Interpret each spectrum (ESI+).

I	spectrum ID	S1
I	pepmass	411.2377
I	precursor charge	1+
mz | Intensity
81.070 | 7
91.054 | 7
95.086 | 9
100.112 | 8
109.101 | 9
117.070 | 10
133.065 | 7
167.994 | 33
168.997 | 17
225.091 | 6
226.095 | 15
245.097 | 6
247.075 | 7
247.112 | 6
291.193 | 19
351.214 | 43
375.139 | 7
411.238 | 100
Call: Precursor loses C2H4O2 to 351.214. Fragments with one fitting formula: 117.070 C9H9+, 109.101 C8H13+, 100.112 C6H14N+, 95.086 C7H11+, 91.054 C7H7+, 81.070 C6H9+. Retention time: 287 s.

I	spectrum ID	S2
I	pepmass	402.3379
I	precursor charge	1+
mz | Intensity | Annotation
81.070 | 13 | C6H9+
90.091 | 30 | C4H12NO+
91.054 | 19 | C7H7+
95.086 | 21 | C7H11+
97.101 | 13 | C7H13+
105.070 | 19 | C8H9+
109.101 | 12 | C8H13+
117.070 | 20 | C9H9+
129.070 | 27 | C10H9+
131.086 | 29 | C10H11+
137.133 | 21 | C10H17+
141.070 | 12 | C11H9+
143.085 | 22 | C11H11+
145.101 | 21 | C11H13+
155.085 | 15 | C12H11+
157.101 | 55 | C12H13+
169.101 | 10 | C13H13+
402.337 | 100 | C26H44NO2+ precursor
Call: C26H44NO2+; most likely C26H43NO2 as [M+H]+. No structure assigned. Retention time: 292 s.

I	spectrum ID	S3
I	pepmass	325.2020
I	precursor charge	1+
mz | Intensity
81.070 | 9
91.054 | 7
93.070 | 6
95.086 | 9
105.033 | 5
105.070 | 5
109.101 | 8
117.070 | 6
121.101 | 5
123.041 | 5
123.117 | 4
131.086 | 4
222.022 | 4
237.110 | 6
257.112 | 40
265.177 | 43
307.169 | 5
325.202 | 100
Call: Fragments with one fitting formula: 131.086 C10H11+, 121.101 C9H13+, 117.070 C9H9+, 109.101 C8H13+, 105.070 C8H9+, 95.086 C7H11+, 93.070 C7H9+, 91.054 C7H7+, 81.070 C6H9+. Retention time: 276 s.

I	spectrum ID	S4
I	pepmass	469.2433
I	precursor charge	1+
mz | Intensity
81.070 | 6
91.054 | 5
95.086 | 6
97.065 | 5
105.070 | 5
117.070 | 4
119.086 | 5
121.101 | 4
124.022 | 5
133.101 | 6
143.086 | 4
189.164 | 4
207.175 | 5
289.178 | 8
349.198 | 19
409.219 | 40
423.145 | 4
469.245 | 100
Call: Ranked ion formulas (unconfirmed): C24H37O9+ 0.28. Precursor loses C6H12O6 to 289.178. Fragments with one fitting formula: 143.086 C11H11+, 133.101 C10H13+, 121.101 C9H13+, 119.086 C9H11+, 117.070 C9H9+, 105.070 C8H9+, 95.086 C7H11+, 91.054 C7H7+, 81.070 C6H9+. Retention time: 277 s.

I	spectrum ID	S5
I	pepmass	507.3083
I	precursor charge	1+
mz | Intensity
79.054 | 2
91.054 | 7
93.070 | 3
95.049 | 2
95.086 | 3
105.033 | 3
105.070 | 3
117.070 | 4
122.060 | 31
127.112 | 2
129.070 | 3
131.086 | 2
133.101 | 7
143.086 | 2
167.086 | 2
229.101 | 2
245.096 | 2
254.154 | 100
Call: Fragments with one fitting formula: 133.101 C10H13+, 91.054 C7H7+. Retention time: 292 s.

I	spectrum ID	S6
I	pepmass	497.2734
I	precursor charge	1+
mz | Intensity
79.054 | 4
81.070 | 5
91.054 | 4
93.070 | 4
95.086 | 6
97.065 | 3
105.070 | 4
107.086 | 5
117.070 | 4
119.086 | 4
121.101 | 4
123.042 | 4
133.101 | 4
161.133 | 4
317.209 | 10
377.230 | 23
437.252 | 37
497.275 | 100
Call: Ranked ion formulas (unconfirmed): C26H41O9+ 0.30; C24H42NaO9+ 0.08. Precursor loses C2H4O2 to 437.252, C6H12O6 to 317.209. Fragments with one fitting formula: 161.133 C12H17+, 133.101 C10H13+, 119.086 C9H11+, 107.086 C8H11+, 105.070 C8H9+, 95.086 C7H11+, 81.070 C6H9+, 79.054 C6H7+. Retention time: 298 s.

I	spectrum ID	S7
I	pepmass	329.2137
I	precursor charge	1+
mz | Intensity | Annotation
79.054 | 18 | C6H7+
81.070 | 34 | C6H9+
93.070 | 25 | C7H9+
95.086 | 33 | C7H11+
97.011 | 26 | C5H5S+
99.026 | 14 | C5H7S+
107.086 | 22 | C8H11+
109.101 | 19 | C8H13+
113.042 | 19 | C6H9S+
121.101 | 21 | C9H13+
127.058 | 44 | C7H11S+
135.117 | 14 | C10H15+
141.073 | 15 | C8H13S+
155.089 | 14 | C9H15S+
277.216 | 17 | C18H29O2+ (H4OS lost)
293.193 | 43 | C18H29OS+ (2 H2O lost)
311.204 | 100 | C18H31O2S+ (H2O lost)
329.210 | 35 | 
Call: Best ion formula, uncertain: C18H33O3S+. Retention time: 287 s.

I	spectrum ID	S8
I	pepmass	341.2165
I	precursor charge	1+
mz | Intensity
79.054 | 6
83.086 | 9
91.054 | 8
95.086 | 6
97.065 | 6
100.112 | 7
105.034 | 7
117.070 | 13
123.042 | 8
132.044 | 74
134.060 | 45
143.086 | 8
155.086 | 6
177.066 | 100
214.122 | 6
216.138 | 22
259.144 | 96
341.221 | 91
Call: Fragments with one fitting formula: 100.112 C6H14N+, 95.086 C7H11+, 83.086 C6H11+, 79.054 C6H7+. Retention time: 277 s.

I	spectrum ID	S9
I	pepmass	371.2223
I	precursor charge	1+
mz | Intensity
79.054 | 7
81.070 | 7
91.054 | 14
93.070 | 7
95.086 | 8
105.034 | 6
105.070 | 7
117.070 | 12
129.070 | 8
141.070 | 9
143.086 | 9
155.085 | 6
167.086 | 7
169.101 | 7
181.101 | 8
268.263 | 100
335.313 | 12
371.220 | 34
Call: Best ion formula, uncertain: C23H31O4+. Some main peaks are unassigned, so the spectrum may be mixed. Retention time: 289 s.

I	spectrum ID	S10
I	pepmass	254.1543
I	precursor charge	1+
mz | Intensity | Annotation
79.054 | 16 | C6H7+
91.054 | 40 | C7H7+
95.049 | 3 | 
100.112 | 1 | 
105.034 | 90 | C7H5O+
105.070 | 51 | C8H9+
122.060 | 100 | C7H8NO+
133.101 | 37 | C10H13+
155.106 | 1 | 
172.076 | 2 | 
254.154 | 74 | C17H20NO+ precursor
Call: [M+H]+ of C17H19NO; best candidate, uncertain: N-(2-methyl-1-phenylpropan-2-yl)benzamide, CC(C)(Cc1ccccc1)NC(=O)c1ccccc1. Retention time: 284 s.
Chance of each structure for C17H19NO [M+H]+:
  61% N-(2-methyl-1-phenylpropan-2-yl)benzamide, CC(C)(Cc1ccccc1)NC(=O)c1ccccc1
  39% other

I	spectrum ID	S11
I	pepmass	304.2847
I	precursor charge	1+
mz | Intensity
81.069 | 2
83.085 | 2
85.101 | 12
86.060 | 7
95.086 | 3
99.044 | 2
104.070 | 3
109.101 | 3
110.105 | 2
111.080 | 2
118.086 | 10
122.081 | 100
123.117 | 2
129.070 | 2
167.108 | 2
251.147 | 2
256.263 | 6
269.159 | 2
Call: Ranked ion formulas (unconfirmed): C17H38NO3+ 0.46. Fragments with one fitting formula: 122.081 C4H12NO3+, 118.086 C5H12NO2+, 86.060 C4H8NO+, 85.101 C6H13+. Retention time: 278 s.

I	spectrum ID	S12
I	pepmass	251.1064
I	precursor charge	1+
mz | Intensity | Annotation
81.070 | 1 | 
91.054 | 3 | 
95.013 | 2 | 
95.085 | 2 | 
121.101 | 2 | 
122.060 | 7 | 
123.081 | 1 | 
133.028 | 3 | 
135.044 | 5 | C8H7O2+
178.123 | 10 | 
193.084 | 9 | 
203.086 | 2 | 
205.101 | 38 | C16H13+ (CH2O2 lost)
209.133 | 2 | 
215.086 | 100 | C17H11+ (2 H2O lost)
233.096 | 50 | C17H13O+ (H2O lost)
234.185 | 3 | 
251.106 | 12 | C17H15O2+ precursor
Call: C17H15O2+; most likely C17H14O2 as [M+H]+. No structure assigned. Retention time: 298 s.
Chance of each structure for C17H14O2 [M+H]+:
  12% spiro[1,2-dihydroindene-3,3'-4H-isochromene]-1'-one, O=C1OC2(CCc3ccccc32)Cc2ccccc21
  3% 3-[(E)-2-phenylethenyl]-3,4-dihydroisochromen-1-one, O=C1OC(C=Cc2ccccc2)Cc2ccccc21
  3% O=C1OC2(Cc3ccccc3C2)Cc2ccccc21 (in silico)
  82% other

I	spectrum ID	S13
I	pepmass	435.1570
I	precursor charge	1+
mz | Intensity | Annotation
81.070 | 9 | C6H9+
91.054 | 9 | C7H7+
93.070 | 7 | C7H9+
95.086 | 8 | C7H11+
97.065 | 7 | C6H9O+
105.034 | 7 | C7H5O+
105.070 | 9 | C8H9+
107.086 | 8 | C8H11+
117.070 | 12 | C9H9+
119.086 | 8 | C9H11+
121.101 | 7 | C9H13+
129.070 | 11 | C10H9+
131.086 | 11 | C10H11+
133.101 | 7 | C10H13+
155.086 | 8 | C12H11+
169.101 | 8 | C13H13+
417.147 | 39 | C27H22NaO3+ (H2O lost)
435.156 | 100 | C27H24NaO4+ precursor
Call: Best ion formula, uncertain: C27H24NaO4+. Another ion of the same compound would help confirm this. Retention time: 295 s.

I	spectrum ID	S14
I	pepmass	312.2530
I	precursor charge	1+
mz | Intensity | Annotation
81.070 | 1 | 
83.086 | 6 | C6H11+
93.070 | 2 | 
95.086 | 1 | 
98.096 | 5 | C6H12N+
100.112 | 15 | C6H14N+
107.085 | 2 | 
110.096 | 1 | 
121.101 | 2 | 
149.023 | 31 | 
149.133 | 4 | C11H17+
166.159 | 29 | C11H20N+
167.143 | 1 | 
194.154 | 9 | C12H20NO+
205.086 | 1 | 
212.165 | 100 | C12H22NO2+
277.144 | 4 | 
294.243 | 25 | C18H32NO2+ (H2O lost)
Call: C18H34NO3+; most likely C18H33NO3 as [M+H]+. No structure assigned. Retention time: 284 s.
Chance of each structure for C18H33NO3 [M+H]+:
  11% O=C(O)CCCCCCCCCCC(=O)NC1CCCCC1 (in silico)
  89% other

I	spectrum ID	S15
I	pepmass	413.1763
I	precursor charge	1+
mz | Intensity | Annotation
91.054 | 4 | C7H7+
105.070 | 2 | 
117.070 | 6 | C9H9+
119.049 | 3 | 
119.085 | 3 | 
123.042 | 2 | 
129.070 | 2 | 
131.049 | 9 | C9H7O+
133.065 | 8 | C9H9O+
147.080 | 2 | 
149.060 | 22 | C9H9O2+
229.101 | 7 | C18H13+
245.096 | 5 | C18H13O+
246.100 | 7 | 
247.112 | 100 | C18H15O+
377.154 | 6 | C27H21O2+ (2 H2O lost)
395.163 | 3 | 
413.175 | 8 | C27H25O4+ precursor
Call: C27H25O4+; most likely C27H24O4 as [M+H]+. No structure assigned. Retention time: 297 s.

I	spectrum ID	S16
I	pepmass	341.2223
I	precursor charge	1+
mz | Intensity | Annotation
81.070 | 12 | C6H9+
91.054 | 15 | C7H7+
100.112 | 10 | C6H14N+
105.033 | 11 | C7H5O+
117.070 | 27 | C9H9+
129.070 | 9 | C10H9+
131.085 | 13 | C10H11+
132.044 | 58 | C8H6NO+
134.060 | 52 | C8H8NO+
141.070 | 10 | C11H9+
143.086 | 11 | C11H11+
145.101 | 10 | C11H13+
177.066 | 98 | C9H9N2O2+
181.101 | 12 | C14H13+
197.096 | 9 | C14H13O+
216.138 | 20 | C14H18NO+
259.144 | 93 | C15H19N2O2+ (C6H10 lost)
341.221 | 100 | C21H29N2O2+ precursor
Call: C21H29N2O2+; most likely C21H28N2O2 as [M+H]+. No structure assigned. Retention time: 278 s.

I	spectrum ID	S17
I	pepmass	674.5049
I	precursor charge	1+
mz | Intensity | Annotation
87.044 | 2 | 
97.065 | 2 | 
99.080 | 5 | C6H11O+
101.096 | 2 | 
106.073 | 2 | 
115.075 | 10 | C6H11O2+
117.091 | 100 | C6H13O2+
175.133 | 38 | C9H19O3+
233.175 | 16 | C12H25O4+
291.216 | 3 | 
309.228 | 3 | 
398.243 | 8 | 
447.347 | 2 | 
452.014 | 2 | 
Call: [M+NH4]+ of C33H68O12, probably PPG (11), CC(O)COC(C)COC(C)COC(C)COC(C)COC(C)COC(C)COC(C)COC(C)COC(C)COC(C)CO. Retention time: 284 s.
Chance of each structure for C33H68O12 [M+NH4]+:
  71% PPG (11), CC(O)COC(C)COC(C)COC(C)COC(C)COC(C)COC(C)COC(C)COC(C)COC(C)COC(C)CO
  29% other

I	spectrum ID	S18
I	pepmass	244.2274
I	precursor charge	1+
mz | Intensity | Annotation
79.055 | 4 | C6H7+
81.070 | 24 | C6H9+
83.086 | 13 | C6H11+
85.101 | 21 | C6H13+
95.086 | 32 | C7H11+
105.034 | 6 | 
109.101 | 22 | C8H13+
121.101 | 7 | C9H13+
122.060 | 48 | 
123.117 | 22 | C9H15+
151.148 | 10 | C11H19+ (C3H11NO2 lost)
162.091 | 78 | 
183.174 | 13 | C12H23O+ (C2H7NO lost)
188.147 | 8 | 
191.180 | 11 | C14H23+ (2 H2O + NH3 lost)
226.217 | 24 | C14H28NO+ (H2O lost)
227.201 | 100 | C14H27O2+ (NH3 lost)
244.227 | 82 | C14H30NO2+ precursor
Call: Tentatively N-lauroylethanolamine, CCCCCCCCCCCC(=O)NCCO or a related isomer (C14H29NO2, [M+H]+). Retention time: 296 s.

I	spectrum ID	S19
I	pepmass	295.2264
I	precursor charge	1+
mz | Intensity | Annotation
81.070 | 22 | C6H9+
83.086 | 18 | C6H11+
90.977 | 18 | 
91.054 | 17 | C7H7+
93.070 | 20 | C7H9+
95.086 | 27 | C7H11+
105.070 | 14 | C8H9+
107.086 | 14 | C8H11+
109.101 | 21 | C8H13+
119.086 | 18 | C9H11+
127.112 | 17 | C8H15O+
133.101 | 20 | C10H13+
147.117 | 14 | C11H15+
165.128 | 16 | C11H17O+
179.143 | 54 | C12H19O+
237.110 | 31 | 
277.217 | 52 | C18H29O2+ (H2O lost)
295.227 | 100 | C18H31O3+ precursor
Call: C18H31O3+; most likely C18H30O3 as [M+H]+. No structure assigned. Retention time: 294 s.

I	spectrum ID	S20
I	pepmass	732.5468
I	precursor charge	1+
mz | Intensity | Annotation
81.070 | 4 | 
91.867 | 3 | 
97.065 | 4 | 
99.080 | 5 | C6H11O+
101.096 | 3 | 
107.049 | 4 | 
115.075 | 18 | C6H11O2+
117.070 | 4 | 
117.091 | 100 | C6H13O2+
175.133 | 36 | C9H19O3+
233.175 | 13 | C12H25O4+
239.070 | 3 | 
291.216 | 5 | C15H31O5+
349.259 | 2 | 
388.705 | 3 | 
398.241 | 9 | C17H36NO9+
445.289 | 3 | 
656.246 | 3 | 
Call: [M+NH4]+ of C36H74O13, probably PPG (12), CC(O)COC(C)COC(C)COC(C)COC(C)COC(C)COC(C)COC(C)COC(C)COC(C)COC(C)COC(C)CO. Retention time: 297 s.
Chance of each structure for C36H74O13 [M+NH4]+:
  88% PPG (12), CC(O)COC(C)COC(C)COC(C)COC(C)COC(C)COC(C)COC(C)COC(C)COC(C)COC(C)COC(C)CO
  12% other

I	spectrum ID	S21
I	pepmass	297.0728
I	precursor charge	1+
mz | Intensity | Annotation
83.086 | 22 | C6H11+
106.029 | 1 | 
124.022 | 1 | 
133.101 | 2 | 
134.006 | 2 | 
152.016 | 3 | 
153.978 | 2 | 
169.973 | 5 | C6H4NOS2+
214.994 | 100 | C7H7N2O2S2+ (C6H10 lost)
215.978 | 16 | 
297.073 | 10 | C13H17N2O2S2+ precursor
Call: [M+H]+ of C13H16N2O2S2; best candidate, uncertain: N-cyclohexyl-1,3-benzothiazole-2-sulfonamide, O=S(=O)(NC1CCCCC1)c1nc2ccccc2s1. Retention time: 298 s.
Chance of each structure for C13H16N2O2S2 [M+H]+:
  58% N-cyclohexyl-1,3-benzothiazole-2-sulfonamide, O=S(=O)(NC1CCCCC1)c1nc2ccccc2s1
  42% other

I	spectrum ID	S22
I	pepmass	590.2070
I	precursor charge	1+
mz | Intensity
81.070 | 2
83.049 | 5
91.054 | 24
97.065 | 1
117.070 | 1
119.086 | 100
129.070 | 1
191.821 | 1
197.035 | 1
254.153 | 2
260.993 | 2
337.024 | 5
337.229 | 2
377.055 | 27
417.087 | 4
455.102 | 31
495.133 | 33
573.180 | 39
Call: Ranked ion formulas (unconfirmed): C25H36NO15+ 0.65; C26H40NO10S2+ 0.10. Top candidate: [M+NH4]+ of C25H32O15. Under C25H36NO15+: fragments: 573.180 C25H33O15+, 495.133 C19H27O15+, 455.102 C16H23O15+, 417.087 C13H21O15+, 377.055 C10H17O15+, 337.024 C7H13O15+, 119.086 C9H11+, 91.054 C7H7+, 83.049 C5H7O+. Precursor loses NH3 to 573.180. Retention time: 290 s.

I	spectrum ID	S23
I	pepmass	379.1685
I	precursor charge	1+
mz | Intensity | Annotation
91.054 | 29 | C7H7+
103.054 | 22 | C8H7+
115.054 | 7 | C9H7+
117.070 | 41 | C9H9+
119.049 | 7 | C8H7O+
129.070 | 7 | C10H9+
131.049 | 56 | C9H7O+
133.065 | 8 | C9H9O+
205.101 | 18 | C16H13+
217.101 | 13 | C17H13+
219.117 | 34 | C17H15+
229.101 | 89 | C18H13+
231.081 | 14 | C17H11O+
231.116 | 7 | C18H15+
245.096 | 17 | C18H13O+
247.112 | 100 | C18H15O+
343.147 | 17 | C27H19+ (2 H2O lost)
361.161 | 13 | C27H21O+ (H2O lost)
Call: Best ion formula, uncertain: C27H23O2+. Another ion of the same compound would help confirm this. Retention time: 297 s.

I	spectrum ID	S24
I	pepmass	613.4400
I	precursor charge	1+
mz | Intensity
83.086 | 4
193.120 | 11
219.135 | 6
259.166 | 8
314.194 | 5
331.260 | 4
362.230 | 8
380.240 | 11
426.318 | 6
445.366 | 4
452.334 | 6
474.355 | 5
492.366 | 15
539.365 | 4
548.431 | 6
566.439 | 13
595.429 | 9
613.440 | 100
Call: Ranked ion formulas (unconfirmed): C33H61N2O8+ 0.36. Precursor loses H2O to 595.429. Fragments with one fitting formula: 83.086 C6H11+. Retention time: 277 s.

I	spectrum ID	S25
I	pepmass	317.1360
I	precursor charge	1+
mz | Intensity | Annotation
91.054 | 4 | C7H7+
95.085 | 4 | C7H11+
105.033 | 4 | C7H5O+
119.086 | 4 | C9H11+
131.086 | 12 | C10H11+
143.086 | 7 | C11H11+
145.101 | 5 | C11H13+
169.101 | 5 | C13H13+
173.133 | 8 | C13H17+
197.133 | 7 | C15H17+
199.148 | 5 | C15H19+
215.143 | 8 | C15H19O+
245.079 | 13 | 
253.195 | 9 | 
271.206 | 37 | 
276.136 | 8 | 
299.200 | 9 | 
317.137 | 100 | C16H22NaO5+ precursor
Call: Best ion formula, uncertain: C16H22NaO5+. Retention time: 287 s.

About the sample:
Species: Marinobacter
Instrument: Q Exactive
Study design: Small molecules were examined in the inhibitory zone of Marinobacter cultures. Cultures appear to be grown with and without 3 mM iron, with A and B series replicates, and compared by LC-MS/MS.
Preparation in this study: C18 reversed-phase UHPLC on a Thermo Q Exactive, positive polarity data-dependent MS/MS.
Project: Bacterial inhibitory zone exp 20190118
Keywords: bacteria
